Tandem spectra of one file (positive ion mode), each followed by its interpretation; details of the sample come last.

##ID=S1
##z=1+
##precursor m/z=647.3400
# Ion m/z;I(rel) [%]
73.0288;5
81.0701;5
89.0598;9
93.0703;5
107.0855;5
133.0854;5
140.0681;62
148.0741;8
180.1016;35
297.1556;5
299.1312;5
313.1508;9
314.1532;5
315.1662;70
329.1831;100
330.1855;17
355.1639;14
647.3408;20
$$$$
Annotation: Low-mass fragments fit 107.0855 C8H11+, 89.0598 C4H9O2+. Observed at 257 s.

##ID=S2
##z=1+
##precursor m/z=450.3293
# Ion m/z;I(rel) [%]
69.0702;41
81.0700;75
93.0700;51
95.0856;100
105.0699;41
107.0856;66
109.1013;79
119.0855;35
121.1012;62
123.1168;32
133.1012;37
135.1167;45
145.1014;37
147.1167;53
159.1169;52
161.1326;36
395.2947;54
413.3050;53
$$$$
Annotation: The ion is C27H45O5+. What was isolated is the M+1 isotope of that ion. (p = 0.96). Observed at 260 s.

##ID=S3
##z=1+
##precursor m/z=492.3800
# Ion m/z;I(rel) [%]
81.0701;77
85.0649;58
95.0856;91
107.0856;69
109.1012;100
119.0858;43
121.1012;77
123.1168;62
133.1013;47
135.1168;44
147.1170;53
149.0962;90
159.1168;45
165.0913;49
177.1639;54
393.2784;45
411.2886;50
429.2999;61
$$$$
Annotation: Tentative formulas, best first: C28H50N3O4+ 0.18; C33H50NO2+ 0.12. Low-mass fragments fit 159.1168 C12H15+, 147.1170 C11H15+, 135.1168 C10H15+, 133.1013 C10H13+, 123.1168 C9H15+, 119.0858 C9H11+, 109.1012 C8H13+, 107.0856 C8H11+, 95.0856 C7H11+, 81.0701 C6H9+. Observed at 262 s.

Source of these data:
Species: Rattus norvegicus
Mass spectrometer: Q Exactive
This injection: material: feces
Project: ONR RatStudy
